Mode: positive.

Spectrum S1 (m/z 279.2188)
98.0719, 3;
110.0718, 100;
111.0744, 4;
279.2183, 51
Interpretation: Formula candidates: C15H27N4O+ 0.10. By mass alone: 110.0718 C5H8N3+. Commonly read as 110.0718 (histidine immonium), though other structures fit. Eluted at 6.9 min.

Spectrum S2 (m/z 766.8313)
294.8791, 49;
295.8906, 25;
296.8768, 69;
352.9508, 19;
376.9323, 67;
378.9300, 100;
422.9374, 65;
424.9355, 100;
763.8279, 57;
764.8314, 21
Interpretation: No confident match or formula. Eluted at 6.9 min.

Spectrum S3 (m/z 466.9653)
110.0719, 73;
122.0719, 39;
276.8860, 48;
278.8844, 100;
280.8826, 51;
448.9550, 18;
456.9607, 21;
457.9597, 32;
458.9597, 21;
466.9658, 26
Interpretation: Precursor loses H2O to 448.9550. By mass alone: 122.0719 C6H8N3+, 110.0719 C5H8N3+. Commonly read as 110.0719 (histidine immonium), though other structures fit. Eluted at 7.0 min.

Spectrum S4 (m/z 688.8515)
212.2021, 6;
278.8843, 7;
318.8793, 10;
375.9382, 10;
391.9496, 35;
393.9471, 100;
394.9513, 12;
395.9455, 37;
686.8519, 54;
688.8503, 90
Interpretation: Likely inorganic or metal-containing ion. Eluted at 7.0 min.

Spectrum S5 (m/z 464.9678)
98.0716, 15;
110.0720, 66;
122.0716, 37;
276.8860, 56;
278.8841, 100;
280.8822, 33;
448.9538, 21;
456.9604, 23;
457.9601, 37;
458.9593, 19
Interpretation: By mass alone: 122.0716 C6H8N3+, 110.0720 C5H8N3+, 98.0716 C4H8N3+. Commonly read as 110.0720 (histidine immonium), though other structures fit. Eluted at 7.0 min.

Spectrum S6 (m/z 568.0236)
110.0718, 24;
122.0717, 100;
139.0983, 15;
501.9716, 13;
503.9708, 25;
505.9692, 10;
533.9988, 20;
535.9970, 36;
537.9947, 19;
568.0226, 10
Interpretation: Precursor loses CH4O to 535.9970. By mass alone: 139.0983 C6H11N4+, 122.0717 C6H8N3+, 110.0718 C5H8N3+. Commonly read as 110.0718 (histidine immonium), though other structures fit. Eluted at 7.0 min.

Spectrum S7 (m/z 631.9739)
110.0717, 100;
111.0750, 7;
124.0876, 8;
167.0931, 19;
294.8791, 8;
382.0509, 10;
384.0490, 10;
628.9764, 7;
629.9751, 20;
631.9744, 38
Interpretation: By mass alone: 167.0931 C7H11N4O+, 124.0876 C6H10N3+, 110.0717 C5H8N3+. Commonly read as 110.0717 (histidine immonium), though other structures fit. Eluted at 7.0 min.

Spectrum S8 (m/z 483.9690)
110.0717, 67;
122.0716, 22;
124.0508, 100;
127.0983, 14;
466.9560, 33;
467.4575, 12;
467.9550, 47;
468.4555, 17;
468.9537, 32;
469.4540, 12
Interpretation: By mass alone: 127.0983 C5H11N4+, 124.0508 C5H6N3O+, 122.0716 C6H8N3+, 110.0717 C5H8N3+. Commonly read as 110.0717 (histidine immonium), though other structures fit. Eluted at 7.1 min.

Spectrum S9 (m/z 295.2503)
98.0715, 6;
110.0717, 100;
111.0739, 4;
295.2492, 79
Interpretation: C16H31N4O+; most likely C16H30N4O as [M+H]+. No structure assigned. Eluted at 7.1 min.
Annotated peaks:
  98.0715 C4H8N3+ (C12H23NO lost)
  110.0717 C5H8N3+ (C11H23NO lost)
  295.2492 C16H31N4O+ (precursor)

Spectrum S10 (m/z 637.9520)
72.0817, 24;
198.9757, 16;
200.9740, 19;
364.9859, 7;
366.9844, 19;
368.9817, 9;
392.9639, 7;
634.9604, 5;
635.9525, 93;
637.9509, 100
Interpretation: Likely inorganic or metal-containing ion. Eluted at 7.2 min.

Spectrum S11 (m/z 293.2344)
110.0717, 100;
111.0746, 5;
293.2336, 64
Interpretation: C16H29N4O+; most likely C16H28N4O as [M+H]+. No structure assigned. Eluted at 7.2 min.
Annotated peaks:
  110.0717 C5H8N3+ (C11H21NO lost)
  293.2336 C16H29N4O+ (precursor)

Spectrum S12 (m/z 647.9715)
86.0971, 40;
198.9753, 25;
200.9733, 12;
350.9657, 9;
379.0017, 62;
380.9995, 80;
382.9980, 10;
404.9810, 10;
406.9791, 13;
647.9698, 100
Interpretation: Ion formula probably C23H29Br3N3O4+. Eluted at 7.3 min.
Annotated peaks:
  86.0971 C5H12N+
  198.9753 C8H8BrO+
  379.0017 C13H21Br2N2O+
  382.9980 C12H21Br2N2O2+
  404.9810 C14H19Br2N2O2+
  647.9698 C23H29Br3N3O4+ (precursor)

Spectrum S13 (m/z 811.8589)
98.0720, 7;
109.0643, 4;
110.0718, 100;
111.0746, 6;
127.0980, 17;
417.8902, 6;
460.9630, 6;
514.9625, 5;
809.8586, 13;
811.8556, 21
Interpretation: By mass alone: 127.0980 C5H11N4+, 110.0718 C5H8N3+, 98.0720 C4H8N3+. Commonly read as 110.0718 (histidine immonium), though other structures fit. Eluted at 7.3 min.

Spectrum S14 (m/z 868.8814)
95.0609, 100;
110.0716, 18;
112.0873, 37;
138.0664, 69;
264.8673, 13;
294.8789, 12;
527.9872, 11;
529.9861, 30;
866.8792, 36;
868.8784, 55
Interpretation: By mass alone: 138.0664 C6H8N3O+, 112.0873 C5H10N3+, 110.0716 C5H8N3+, 95.0609 C5H7N2+. Commonly read as 110.0716 (histidine immonium), though other structures fit. Eluted at 7.4 min.

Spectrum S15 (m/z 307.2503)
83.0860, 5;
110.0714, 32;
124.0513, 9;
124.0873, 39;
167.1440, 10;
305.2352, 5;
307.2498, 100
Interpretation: Ion formula probably C17H31N4O+. Eluted at 7.4 min.
Annotated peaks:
  83.0860 C6H11+
  110.0714 C5H8N3+ (C12H23NO lost)
  124.0513 C5H6N3O+ (C12H25N lost)
  124.0873 C6H10N3+ (C11H21NO lost)
  167.1440 C11H19O+ (C6H12N4 lost)
  307.2498 C17H31N4O+ (precursor)
Candidates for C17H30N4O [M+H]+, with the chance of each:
  CCCCCCCCC=CC(=O)NCCCc1cnc(N)[nH]1 (in silico): 0.07
  CCCCCCCC(C)=CC(=O)NCCCc1cnc(N)[nH]1 (in silico): 0.03
  something else: 0.90

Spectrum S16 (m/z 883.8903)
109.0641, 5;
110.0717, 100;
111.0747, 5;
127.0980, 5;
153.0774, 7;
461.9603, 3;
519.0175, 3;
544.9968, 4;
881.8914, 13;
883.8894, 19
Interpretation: By mass alone: 153.0774 C6H9N4O+, 127.0980 C5H11N4+, 110.0717 C5H8N3+. Commonly read as 110.0717 (histidine immonium), though other structures fit. Eluted at 7.4 min.

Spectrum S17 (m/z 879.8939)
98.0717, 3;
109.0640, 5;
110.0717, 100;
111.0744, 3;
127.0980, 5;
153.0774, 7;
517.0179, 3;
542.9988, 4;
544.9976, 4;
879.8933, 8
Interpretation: By mass alone: 153.0774 C6H9N4O+, 127.0980 C5H11N4+, 110.0717 C5H8N3+. Commonly read as 110.0717 (histidine immonium), though other structures fit. Eluted at 7.4 min.

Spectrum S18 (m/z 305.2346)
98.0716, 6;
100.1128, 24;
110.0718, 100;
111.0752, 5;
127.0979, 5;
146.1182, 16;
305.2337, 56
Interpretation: By mass alone: 110.0718 C5H8N3+, 100.1128 C6H14N+, 98.0716 C4H8N3+. Commonly read as 110.0718 (histidine immonium), though other structures fit. Eluted at 7.6 min.

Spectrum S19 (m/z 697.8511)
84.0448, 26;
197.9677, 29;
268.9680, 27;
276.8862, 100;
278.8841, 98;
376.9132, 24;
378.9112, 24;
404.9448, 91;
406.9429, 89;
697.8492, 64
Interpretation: Likely inorganic or metal-containing ion. Eluted at 7.7 min.

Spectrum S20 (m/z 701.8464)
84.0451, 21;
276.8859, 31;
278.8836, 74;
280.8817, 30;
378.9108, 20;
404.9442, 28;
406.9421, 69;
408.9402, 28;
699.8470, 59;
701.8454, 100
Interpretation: By mass alone: 84.0451 C4H6NO+. Commonly read as 84.0451 (glutamate or glutamine fragment), though other structures fit. Eluted at 7.7 min.

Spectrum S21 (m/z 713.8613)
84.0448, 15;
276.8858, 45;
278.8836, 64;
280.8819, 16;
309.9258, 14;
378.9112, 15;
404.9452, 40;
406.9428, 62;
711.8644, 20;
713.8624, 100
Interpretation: By mass alone: 84.0448 C4H6NO+. Commonly read as 84.0448 (glutamate or glutamine fragment), though other structures fit. Eluted at 7.8 min.

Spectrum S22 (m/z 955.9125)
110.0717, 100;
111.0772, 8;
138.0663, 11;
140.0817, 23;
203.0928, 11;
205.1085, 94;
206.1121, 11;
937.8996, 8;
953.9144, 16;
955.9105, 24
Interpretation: By mass alone: 140.0817 C6H10N3O+, 138.0663 C6H8N3O+, 110.0717 C5H8N3+. Commonly read as 110.0717 (histidine immonium), though other structures fit. Eluted at 7.8 min.

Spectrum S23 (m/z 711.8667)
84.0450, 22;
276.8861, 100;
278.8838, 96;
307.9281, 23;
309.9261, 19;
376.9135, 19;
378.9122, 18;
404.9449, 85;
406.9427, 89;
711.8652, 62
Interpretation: By mass alone: 84.0450 C4H6NO+. Commonly read as 84.0450 (glutamate or glutamine fragment), though other structures fit. Eluted at 7.8 min.

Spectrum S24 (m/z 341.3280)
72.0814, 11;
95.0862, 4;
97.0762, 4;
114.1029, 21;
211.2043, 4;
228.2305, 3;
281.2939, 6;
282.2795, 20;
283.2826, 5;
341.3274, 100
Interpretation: C19H41N4O+; most likely C19H40N4O as [M+H]+. No structure assigned. Class: Carboximidic acids and derivatives. Eluted at 8.7 min.
Annotated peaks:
  72.0814 C4H10N+
  95.0862 C7H11+
  97.0762 C5H9N2+
  114.1029 C5H12N3+
  282.2795 C18H36NO+ (CH5N3 lost)
  341.3274 C19H41N4O+ (precursor)
Candidates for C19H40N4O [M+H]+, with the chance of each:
  N-[4-(diaminomethylideneamino)butyl]tetradecanamide, CCCCCCCCCCCCCC(=O)NCCCCN=C(N)N: 0.21
  something else: 0.79

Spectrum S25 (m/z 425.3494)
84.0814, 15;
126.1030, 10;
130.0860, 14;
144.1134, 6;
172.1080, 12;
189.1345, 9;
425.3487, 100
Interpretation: C23H45N4O3+; most likely C23H44N4O3 as [M+H]+. No structure assigned. Class: Carboxylic acids and derivatives. Eluted at 8.7 min.
Annotated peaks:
  84.0814 C5H10N+
  126.1030 C6H12N3+
  130.0860 C6H12NO2+
  144.1134 C6H14N3O+
  172.1080 C7H14N3O2+
  189.1345 C7H17N4O2+
  425.3487 C23H45N4O3+ (precursor)

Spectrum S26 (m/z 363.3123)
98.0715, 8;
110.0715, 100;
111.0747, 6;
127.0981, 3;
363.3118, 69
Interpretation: Ion formula probably C21H39N4O+. Eluted at 8.9 min.
Annotated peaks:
  98.0715 C4H8N3+
  110.0715 C5H8N3+
  363.3118 C21H39N4O+ (precursor)
Candidates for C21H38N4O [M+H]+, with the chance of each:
  CCCCCCC=CCCCCCCCC(=O)NCCc1cnc(N)[nH]1 (in silico): 0.12
  something else: 0.88

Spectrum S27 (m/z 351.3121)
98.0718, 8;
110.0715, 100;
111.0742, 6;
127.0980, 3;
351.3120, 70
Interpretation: Ion formula probably C20H39N4O+. Eluted at 9.0 min.
Annotated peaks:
  98.0718 C4H8N3+
  110.0715 C5H8N3+
  351.3120 C20H39N4O+ (precursor)

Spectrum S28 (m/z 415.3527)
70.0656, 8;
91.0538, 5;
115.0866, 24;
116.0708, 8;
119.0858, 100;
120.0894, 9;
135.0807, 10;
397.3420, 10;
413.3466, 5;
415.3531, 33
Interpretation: C23H47N2O4+; most likely C23H46N2O4 as [M+H]+. No structure assigned. This scan alone may not settle the call. Eluted at 9.3 min.
Annotated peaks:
  70.0656 C4H8N+
  91.0538 C7H7+
  115.0866 C5H11N2O+
  116.0708 C5H10NO2+
  119.0858 C9H11+
  135.0807 C9H11O+
Candidates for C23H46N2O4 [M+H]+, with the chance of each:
  3-hydroxyoctadecanoyl ornithine, CCCCCCCCCCCCCCCC(O)CC(=O)NC(CCCN)C(=O)O: 0.15
  something else: 0.85

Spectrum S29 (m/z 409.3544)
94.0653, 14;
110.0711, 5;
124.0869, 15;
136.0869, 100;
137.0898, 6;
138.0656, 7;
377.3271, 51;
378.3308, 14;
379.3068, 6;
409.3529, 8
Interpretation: Ion formula probably C23H45N4O2+. Eluted at 9.3 min.
Annotated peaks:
  94.0653 C6H8N+
  110.0711 C5H8N3+
  124.0869 C6H10N3+
  136.0869 C7H10N3+
  138.0656 C6H8N3O+
  379.3068 C21H39N4O2+ (C2H6 lost)
  409.3529 C23H45N4O2+ (precursor)

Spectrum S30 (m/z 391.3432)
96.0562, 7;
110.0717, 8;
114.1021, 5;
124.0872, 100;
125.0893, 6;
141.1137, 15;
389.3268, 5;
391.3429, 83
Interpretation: Ion formula probably C23H43N4O+. Eluted at 9.6 min.
Annotated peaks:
  96.0562 C4H6N3+
  110.0717 C5H8N3+
  114.1021 C5H12N3+
  124.0872 C6H10N3+
  141.1137 C6H13N4+
  391.3429 C23H43N4O+ (precursor)
Candidates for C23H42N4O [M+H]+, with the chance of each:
  CCCCCCC=CCCCCCCCCC(=O)NCCCc1cnc(N)[nH]1 (in silico): 0.14
  something else: 0.86

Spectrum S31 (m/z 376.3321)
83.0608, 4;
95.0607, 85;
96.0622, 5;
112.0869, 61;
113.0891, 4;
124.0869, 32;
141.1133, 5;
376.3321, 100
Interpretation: Tentatively the lipid FA 18:1 amide of histamine (C23H41N3O, [M+H]+). Eluted at 10.0 min.
Annotated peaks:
  83.0608 C4H7N2+
  95.0607 C5H7N2+
  112.0869 C5H10N3+
  124.0869 C6H10N3+
  376.3321 C23H42N3O+ (precursor)

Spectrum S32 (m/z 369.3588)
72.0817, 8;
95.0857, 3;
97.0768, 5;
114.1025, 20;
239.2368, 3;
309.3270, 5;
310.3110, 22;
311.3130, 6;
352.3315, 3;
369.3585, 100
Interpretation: C21H45N4O+; most likely C21H44N4O as [M+H]+. No structure assigned. Eluted at 10.0 min.
Annotated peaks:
  72.0817 C4H10N+
  95.0857 C7H11+
  97.0768 C5H9N2+
  114.1025 C5H12N3+
  239.2368 C16H31O+ (C5H14N4 lost)
  309.3270 C20H41N2+ (CH4N2O lost)
  310.3110 C20H40NO+ (CH5N3 lost)
  369.3585 C21H45N4O+ (precursor)
Candidates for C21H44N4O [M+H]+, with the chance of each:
  N-[4-(diaminomethylideneamino)butyl]hexadecanamide, CCCCCCCCCCCCCCCC(=O)NCCCCN=C(N)N: 0.30
  N-[1-(diaminomethylideneamino)butyl]hexadecanamide, CCCCCCCCCCCCCCCC(=O)NC(CCC)N=C(N)N: 0.04
  something else: 0.66

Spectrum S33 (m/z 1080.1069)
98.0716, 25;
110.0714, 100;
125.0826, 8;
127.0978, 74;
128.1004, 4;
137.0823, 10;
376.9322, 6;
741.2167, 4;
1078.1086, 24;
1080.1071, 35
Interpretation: By mass alone: 137.0823 C6H9N4+, 127.0978 C5H11N4+, 125.0826 C5H9N4+, 110.0714 C5H8N3+, 98.0716 C4H8N3+. Commonly read as 110.0714 (histidine immonium), though other structures fit. Eluted at 11.6 min.

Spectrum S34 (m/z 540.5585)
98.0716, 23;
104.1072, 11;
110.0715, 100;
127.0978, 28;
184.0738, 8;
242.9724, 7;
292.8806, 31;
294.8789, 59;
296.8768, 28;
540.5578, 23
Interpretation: By mass alone: 127.0978 C5H11N4+, 110.0715 C5H8N3+, 104.1072 C5H14NO+, 98.0716 C4H8N3+. Commonly read as 110.0715 (histidine immonium), though other structures fit. Eluted at 11.7 min.

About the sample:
Organism or sample type: Suberea (sponge)
Preparation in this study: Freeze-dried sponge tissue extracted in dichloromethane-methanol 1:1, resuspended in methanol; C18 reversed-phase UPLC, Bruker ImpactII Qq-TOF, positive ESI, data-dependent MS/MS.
Study design: Marine sponges of many genera from several tropical locations were profiled by LC-MS/MS to study bromotyrosine alkaloids and their link to the microbiome. The design is observational, comparing sponge genera, with technical replicate injections per specimen.
This injection: material: frozen sponge tissue; extract: dichloromethane-methanol (1:1); method: C18 reversed phase, positive ESI, Bruker ImpactII Qq-TOF; setting: Solomon Islands
Study: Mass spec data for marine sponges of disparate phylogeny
Tags: Marine sponge, Natural products
MassIVE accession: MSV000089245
